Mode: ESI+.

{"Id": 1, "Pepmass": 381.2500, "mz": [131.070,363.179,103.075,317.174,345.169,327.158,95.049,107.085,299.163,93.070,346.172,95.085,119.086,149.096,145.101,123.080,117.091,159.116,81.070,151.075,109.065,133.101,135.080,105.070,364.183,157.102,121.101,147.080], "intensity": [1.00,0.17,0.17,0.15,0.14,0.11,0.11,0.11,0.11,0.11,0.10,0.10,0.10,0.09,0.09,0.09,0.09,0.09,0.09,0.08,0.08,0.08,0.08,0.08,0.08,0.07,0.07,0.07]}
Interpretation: Small ions: 151.075 C9H11O2+, 149.096 C10H13O+, 135.080 C9H11O+, 131.070 C6H11O3+, 123.080 C8H11O+, 119.086 C9H11+, 117.091 C6H13O2+, 109.065 C7H9O+, 107.085 C8H11+, 105.070 C8H9+, 103.075 C5H11O2+, 95.085 C7H11+, 95.049 C6H7O+, 93.070 C7H9+, 81.070 C6H9+. Observed at 6.5 min.

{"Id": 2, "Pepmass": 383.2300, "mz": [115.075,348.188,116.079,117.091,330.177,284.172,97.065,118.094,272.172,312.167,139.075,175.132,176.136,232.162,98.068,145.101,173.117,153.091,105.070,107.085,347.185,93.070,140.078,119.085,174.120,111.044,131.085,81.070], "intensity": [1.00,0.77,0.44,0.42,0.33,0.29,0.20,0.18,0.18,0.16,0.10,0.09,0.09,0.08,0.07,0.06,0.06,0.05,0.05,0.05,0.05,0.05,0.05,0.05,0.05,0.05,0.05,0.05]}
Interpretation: Small ions: 173.117 C9H17O3+, 139.075 C8H11O2+, 117.091 C6H13O2+, 115.075 C6H11O2+, 107.085 C8H11+, 105.070 C8H9+, 97.065 C6H9O+, 93.070 C7H9+. Observed at 6.4 min.

{"Id": 3, "Pepmass": 417.2100, "ChargeState": "1+", "mz": [417.208,345.188,273.166,109.064,145.101,135.080,95.085,99.044,107.086,287.146,123.081,93.070,95.049,121.101,133.101,119.086,97.065,105.070,81.070,121.065,159.117,147.117,85.065,399.178,171.117,109.101,157.102,147.080], "intensity": [1.00,0.85,0.36,0.03,0.03,0.03,0.03,0.03,0.03,0.03,0.03,0.03,0.03,0.03,0.03,0.03,0.02,0.02,0.02,0.02,0.02,0.02,0.02,0.02,0.02,0.02,0.02,0.02], "annotation": ["precursor","C15H30NaO7+ (loss of C3H4O2)","C12H26NaO5+","","","","","","","","","","","","","","","","","","","","","","","","",""]}
Interpretation: Ion C18H34NaO9+, likely [M+Na]+ of C18H34O9; structure open. Class: Carboxylic acids and derivatives. Estimated probability 0.90. Observed at 6.4 min.
Candidates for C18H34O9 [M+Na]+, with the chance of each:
15% O=C(O)CCOCCCOCCCOCCCOCCCOCCC(=O)O (in silico)
8% C=CCOCCOCCOCCOCCOCCOCCOCCC(=O)O
77% something else

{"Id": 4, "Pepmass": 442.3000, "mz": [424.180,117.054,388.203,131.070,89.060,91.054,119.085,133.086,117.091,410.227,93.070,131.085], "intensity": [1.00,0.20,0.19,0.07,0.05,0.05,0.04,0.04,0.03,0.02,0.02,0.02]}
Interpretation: The ion is C20H44NO9+. A better scan would help confirm this. Some main peaks are unassigned, so the spectrum may be mixed. Observed at 6.6 min.

{"Id": 5, "Pepmass": 396.2588, "ChargeState": "1+", "mz": [131.070,115.075,103.075,189.112,361.163,97.065,117.091,379.174,343.153], "intensity": [1.00,0.14,0.13,0.04,0.03,0.03,0.03,0.02,0.02], "annotation": ["C6H11O3+","C6H11O2+","C5H11O2+","C9H17O4+","","","","",""]}
Interpretation: Ion formula probably C18H38NO8+. Estimated probability 0.65. Observed at 6.5 min.

{"Id": 6, "Pepmass": 309.2265, "ChargeState": "1+", "mz": [89.060,291.158,273.148,245.153,85.065,145.122,95.085,107.085,291.194,109.101,119.085,123.080,99.044,231.138,109.065,81.070,101.096,145.101,133.101,273.184,135.080,263.164,157.101,149.096,171.116,159.117,105.070,121.101], "intensity": [1.00,0.40,0.33,0.28,0.28,0.28,0.24,0.22,0.22,0.21,0.19,0.19,0.19,0.18,0.18,0.18,0.18,0.18,0.17,0.17,0.16,0.16,0.16,0.15,0.15,0.15,0.15,0.15], "annotation": ["C4H9O2+","","","","C5H9O+","C8H17O2+","C7H11+","C8H11+","","C8H13+","C9H11+","C8H11O+","C5H7O2+","","C7H9O+","C6H9+","C6H13O+","","","","C9H11O+","","C12H13+","C10H13O+","","","C8H9+",""]}
Interpretation: Ion C15H33O6+, likely [M+H]+ of C15H32O6; structure open. Class: Organooxygen compounds. A better scan would help confirm this. Estimated probability 0.87. Observed at 6.4 min.

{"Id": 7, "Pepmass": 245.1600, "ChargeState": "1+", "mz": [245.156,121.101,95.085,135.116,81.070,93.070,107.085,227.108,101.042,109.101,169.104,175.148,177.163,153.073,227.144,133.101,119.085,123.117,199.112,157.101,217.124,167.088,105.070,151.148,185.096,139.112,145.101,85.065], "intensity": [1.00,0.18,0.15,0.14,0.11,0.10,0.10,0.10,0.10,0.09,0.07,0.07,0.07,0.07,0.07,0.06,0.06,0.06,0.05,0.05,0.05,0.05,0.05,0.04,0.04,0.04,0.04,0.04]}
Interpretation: Unknown. Observed at 6.4 min.

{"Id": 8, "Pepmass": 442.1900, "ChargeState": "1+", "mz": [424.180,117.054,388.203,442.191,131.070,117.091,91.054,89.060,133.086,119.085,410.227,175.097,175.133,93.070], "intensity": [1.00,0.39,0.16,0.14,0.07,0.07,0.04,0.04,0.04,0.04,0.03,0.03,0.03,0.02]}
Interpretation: Losses from the precursor: H2O to 424.180. Small ions: 131.070 C6H11O3+, 117.091 C6H13O2+, 117.054 C5H9O3+. Observed at 6.6 min.
